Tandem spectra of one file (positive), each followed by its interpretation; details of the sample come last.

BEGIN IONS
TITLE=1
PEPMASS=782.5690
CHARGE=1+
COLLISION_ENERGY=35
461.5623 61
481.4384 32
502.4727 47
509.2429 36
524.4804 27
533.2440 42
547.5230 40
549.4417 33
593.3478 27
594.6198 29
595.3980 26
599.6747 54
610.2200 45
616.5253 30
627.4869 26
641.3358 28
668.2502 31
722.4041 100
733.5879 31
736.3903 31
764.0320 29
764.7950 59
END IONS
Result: Peaks explained: 549.4417 C34H62O3P+, 481.4384 C34H57O+. Ion formula probably C44H81NO8P+. Retention time: 5808 s.

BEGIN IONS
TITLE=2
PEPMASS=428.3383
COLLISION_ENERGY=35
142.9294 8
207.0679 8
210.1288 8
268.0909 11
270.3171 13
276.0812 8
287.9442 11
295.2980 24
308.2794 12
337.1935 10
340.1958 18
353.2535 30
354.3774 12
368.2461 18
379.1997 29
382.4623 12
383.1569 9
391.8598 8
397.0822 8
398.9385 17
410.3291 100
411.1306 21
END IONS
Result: Losses from the precursor: H2O to 410.3291. Retention time: 5844 s.

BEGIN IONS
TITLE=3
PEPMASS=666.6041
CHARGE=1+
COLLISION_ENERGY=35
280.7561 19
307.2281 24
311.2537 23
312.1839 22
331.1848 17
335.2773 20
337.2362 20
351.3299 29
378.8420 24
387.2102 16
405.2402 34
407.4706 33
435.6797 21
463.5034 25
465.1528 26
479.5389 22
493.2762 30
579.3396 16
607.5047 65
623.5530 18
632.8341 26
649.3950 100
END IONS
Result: Ion formula probably C41H80NO5+. A better scan would help confirm this. Much of the strong signal is not assigned to this ion. Retention time: 5823 s.

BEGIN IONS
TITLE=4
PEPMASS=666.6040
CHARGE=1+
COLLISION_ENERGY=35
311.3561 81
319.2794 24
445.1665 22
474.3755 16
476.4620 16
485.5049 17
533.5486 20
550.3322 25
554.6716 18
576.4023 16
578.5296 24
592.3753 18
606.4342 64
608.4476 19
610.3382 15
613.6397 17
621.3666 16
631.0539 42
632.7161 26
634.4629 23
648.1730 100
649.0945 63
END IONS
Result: Ion formula probably C41H80NO5+. A better scan would help confirm this. Much of the strong signal is not assigned to this ion. Retention time: 5830 s.

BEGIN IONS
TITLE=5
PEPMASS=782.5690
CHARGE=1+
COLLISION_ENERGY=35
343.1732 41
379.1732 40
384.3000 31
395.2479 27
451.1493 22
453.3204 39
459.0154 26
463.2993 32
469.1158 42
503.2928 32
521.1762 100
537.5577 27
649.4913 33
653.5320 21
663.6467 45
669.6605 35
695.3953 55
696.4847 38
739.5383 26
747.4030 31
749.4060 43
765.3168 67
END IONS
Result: Ion formula probably C44H81NO8P+. Much of the strong signal is not assigned to this ion. Retention time: 5806 s.

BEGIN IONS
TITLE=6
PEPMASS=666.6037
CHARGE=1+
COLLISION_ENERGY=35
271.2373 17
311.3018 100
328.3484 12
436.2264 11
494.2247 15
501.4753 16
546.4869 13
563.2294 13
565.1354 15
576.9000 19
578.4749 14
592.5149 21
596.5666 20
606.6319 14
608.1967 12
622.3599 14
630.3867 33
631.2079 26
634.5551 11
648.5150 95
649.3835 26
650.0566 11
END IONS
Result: Ion formula probably C41H80NO5+. A better scan would help confirm this. Much of the strong signal is not assigned to this ion. Retention time: 5828 s.

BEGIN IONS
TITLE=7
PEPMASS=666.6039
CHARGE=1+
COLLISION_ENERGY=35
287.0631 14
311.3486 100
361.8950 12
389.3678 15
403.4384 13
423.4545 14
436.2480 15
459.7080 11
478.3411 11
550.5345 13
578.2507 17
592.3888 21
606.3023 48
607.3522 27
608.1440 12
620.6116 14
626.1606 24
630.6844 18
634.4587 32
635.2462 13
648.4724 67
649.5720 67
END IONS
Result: Ion formula probably C41H80NO5+. A better scan would help confirm this. Much of the strong signal is not assigned to this ion. Retention time: 5832 s.

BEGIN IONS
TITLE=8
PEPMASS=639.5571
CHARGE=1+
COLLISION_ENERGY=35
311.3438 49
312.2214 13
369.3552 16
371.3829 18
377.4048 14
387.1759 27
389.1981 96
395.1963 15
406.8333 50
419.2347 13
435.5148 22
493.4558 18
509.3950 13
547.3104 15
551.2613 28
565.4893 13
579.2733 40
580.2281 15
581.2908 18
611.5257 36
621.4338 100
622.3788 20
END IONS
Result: Losses from the precursor: C2H4 to 611.5257. Ion formula probably C39H75O6+. A better scan would help confirm this. Much of the strong signal is not assigned to this ion. Retention time: 5809 s.

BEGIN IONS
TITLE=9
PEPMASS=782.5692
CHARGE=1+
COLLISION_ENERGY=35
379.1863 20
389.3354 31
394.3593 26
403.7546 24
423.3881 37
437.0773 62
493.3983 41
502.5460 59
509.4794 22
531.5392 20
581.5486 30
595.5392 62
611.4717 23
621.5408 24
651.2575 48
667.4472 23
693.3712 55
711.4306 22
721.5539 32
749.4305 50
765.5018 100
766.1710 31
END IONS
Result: Ion formula probably C44H81NO8P+. A better scan would help confirm this. Retention time: 5834 s.

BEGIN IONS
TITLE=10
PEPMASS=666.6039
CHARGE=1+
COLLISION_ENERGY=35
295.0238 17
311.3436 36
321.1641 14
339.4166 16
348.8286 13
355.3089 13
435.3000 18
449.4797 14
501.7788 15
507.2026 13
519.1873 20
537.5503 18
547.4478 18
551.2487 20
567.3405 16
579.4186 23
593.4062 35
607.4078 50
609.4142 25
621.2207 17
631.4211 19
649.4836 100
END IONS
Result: Ion formula probably C41H80NO5+. A better scan would help confirm this. Much of the strong signal is not assigned to this ion. Retention time: 5825 s.

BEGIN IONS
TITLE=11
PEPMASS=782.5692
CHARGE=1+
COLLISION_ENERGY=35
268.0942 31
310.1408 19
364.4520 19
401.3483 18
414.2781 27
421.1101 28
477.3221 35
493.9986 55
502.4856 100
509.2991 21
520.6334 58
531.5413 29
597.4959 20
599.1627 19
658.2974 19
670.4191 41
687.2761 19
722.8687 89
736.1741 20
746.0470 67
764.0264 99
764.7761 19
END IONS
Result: Fragments: 310.1408 C12H25NO6P+, 268.0942 C9H19NO6P+. Tentatively the lipid PC 36:4 (C44H80NO8P, [M+H]+). Much of the strong signal is not assigned to this ion. Retention time: 5834 s.

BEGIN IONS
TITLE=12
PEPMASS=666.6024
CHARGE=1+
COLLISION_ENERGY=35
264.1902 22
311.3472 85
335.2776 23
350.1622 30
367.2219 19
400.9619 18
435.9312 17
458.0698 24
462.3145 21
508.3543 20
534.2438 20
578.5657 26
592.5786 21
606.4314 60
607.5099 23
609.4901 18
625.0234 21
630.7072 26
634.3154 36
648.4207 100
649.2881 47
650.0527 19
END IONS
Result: Ion formula probably C41H80NO5+. A better scan would help confirm this. Much of the strong signal is not assigned to this ion. Retention time: 5803 s.

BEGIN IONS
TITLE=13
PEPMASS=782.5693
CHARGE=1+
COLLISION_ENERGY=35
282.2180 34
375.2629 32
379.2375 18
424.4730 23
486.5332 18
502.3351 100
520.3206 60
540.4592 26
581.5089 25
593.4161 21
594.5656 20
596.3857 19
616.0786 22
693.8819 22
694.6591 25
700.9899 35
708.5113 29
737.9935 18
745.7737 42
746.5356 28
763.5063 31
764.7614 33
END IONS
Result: Ion formula probably C44H81NO8P+. A better scan would help confirm this. Retention time: 5838 s.

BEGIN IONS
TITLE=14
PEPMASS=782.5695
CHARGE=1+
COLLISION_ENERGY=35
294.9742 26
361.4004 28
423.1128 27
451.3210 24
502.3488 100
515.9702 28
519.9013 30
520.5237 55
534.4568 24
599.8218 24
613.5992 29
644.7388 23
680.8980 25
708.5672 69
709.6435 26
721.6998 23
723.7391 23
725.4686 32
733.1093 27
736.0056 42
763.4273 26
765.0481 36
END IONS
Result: Losses from the precursor: C2H2O3 to 708.5672. Peaks explained: 708.5672 C42H79NO5P+, 502.3488 C23H53NO8P+. Tentatively the lipid PC 36:4 (C44H80NO8P, [M+H]+). Much of the strong signal is not assigned to this ion. Retention time: 5810 s.

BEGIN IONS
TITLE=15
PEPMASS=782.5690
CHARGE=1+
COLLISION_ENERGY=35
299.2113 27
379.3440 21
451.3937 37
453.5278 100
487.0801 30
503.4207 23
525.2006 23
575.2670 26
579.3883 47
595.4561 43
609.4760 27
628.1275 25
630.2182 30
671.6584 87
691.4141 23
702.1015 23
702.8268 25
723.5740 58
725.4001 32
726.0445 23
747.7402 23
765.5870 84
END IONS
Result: Assigned ions: 503.4207 C29H60O4P+, 451.3937 C32H51O+. Ion formula probably C44H81NO8P+. Much of the strong signal is not assigned to this ion. Retention time: 5832 s.

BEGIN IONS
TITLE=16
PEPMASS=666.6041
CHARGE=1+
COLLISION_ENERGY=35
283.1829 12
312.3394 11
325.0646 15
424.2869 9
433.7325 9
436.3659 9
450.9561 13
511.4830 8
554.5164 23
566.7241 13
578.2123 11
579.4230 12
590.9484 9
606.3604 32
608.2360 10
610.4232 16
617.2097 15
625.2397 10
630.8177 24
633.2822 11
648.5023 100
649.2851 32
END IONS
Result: Ion formula probably C41H80NO5+. A better scan would help confirm this. Much of the strong signal is not assigned to this ion. Retention time: 5806 s.

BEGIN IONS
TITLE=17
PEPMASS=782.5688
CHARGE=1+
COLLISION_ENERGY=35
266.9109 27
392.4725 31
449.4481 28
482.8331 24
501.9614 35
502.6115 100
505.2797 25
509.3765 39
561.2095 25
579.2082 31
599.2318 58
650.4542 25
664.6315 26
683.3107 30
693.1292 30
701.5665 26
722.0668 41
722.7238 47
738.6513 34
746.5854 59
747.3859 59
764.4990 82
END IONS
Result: Peaks explained: 650.4542 C37H65NO6P+, 509.3765 C30H54O4P+. Ion formula probably C44H81NO8P+. Much of the strong signal is not assigned to this ion. Retention time: 5812 s.

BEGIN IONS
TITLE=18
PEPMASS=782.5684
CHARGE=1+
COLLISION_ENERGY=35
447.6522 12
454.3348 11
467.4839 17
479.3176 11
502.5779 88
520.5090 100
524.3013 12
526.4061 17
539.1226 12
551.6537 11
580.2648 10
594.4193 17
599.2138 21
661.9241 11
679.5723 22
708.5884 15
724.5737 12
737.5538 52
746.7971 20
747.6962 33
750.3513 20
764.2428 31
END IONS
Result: Fragment formulas: 520.5090 C34H66NO2+, 467.4839 C31H63O2+. Tentatively the lipid PC 36:4 (C44H80NO8P, [M+H]+). Retention time: 5836 s.

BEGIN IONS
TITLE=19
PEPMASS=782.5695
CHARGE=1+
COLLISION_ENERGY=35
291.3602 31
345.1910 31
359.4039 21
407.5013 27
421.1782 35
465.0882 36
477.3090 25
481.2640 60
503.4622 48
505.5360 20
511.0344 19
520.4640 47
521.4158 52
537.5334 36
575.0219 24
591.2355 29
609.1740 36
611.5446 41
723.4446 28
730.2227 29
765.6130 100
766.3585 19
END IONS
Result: Ion formula probably C44H81NO8P+. Retention time: 5810 s.

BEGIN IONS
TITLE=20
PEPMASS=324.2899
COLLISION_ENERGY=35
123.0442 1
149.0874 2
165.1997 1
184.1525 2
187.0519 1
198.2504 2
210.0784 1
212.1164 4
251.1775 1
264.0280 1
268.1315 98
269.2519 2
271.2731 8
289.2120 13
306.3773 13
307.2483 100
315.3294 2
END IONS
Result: Ion formula probably C20H38NO2+. A better scan would help confirm this. Much of the strong signal is not assigned to this ion. Retention time: 5844 s.

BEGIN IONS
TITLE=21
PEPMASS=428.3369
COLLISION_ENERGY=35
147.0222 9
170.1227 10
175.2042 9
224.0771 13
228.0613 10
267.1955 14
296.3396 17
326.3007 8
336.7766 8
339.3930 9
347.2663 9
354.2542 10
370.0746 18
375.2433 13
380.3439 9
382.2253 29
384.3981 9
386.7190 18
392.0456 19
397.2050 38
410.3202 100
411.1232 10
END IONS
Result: Ion formula probably C24H46NO5+. Much of the strong signal is not assigned to this ion. Retention time: 5807 s.

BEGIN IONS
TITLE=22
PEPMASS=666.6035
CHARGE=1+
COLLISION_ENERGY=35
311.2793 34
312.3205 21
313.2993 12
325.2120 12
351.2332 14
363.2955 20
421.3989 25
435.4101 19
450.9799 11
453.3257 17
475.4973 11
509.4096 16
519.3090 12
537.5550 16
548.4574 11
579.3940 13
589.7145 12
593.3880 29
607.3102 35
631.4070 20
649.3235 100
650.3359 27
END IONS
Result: Ion formula probably C41H80NO5+. A better scan would help confirm this. Much of the strong signal is not assigned to this ion. Retention time: 5847 s.

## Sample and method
Instrument: LTQ-FT (Thermo Fisher Scientific)
Sample: blank injection
Data set: LC-MS analysis of parsley
Accession: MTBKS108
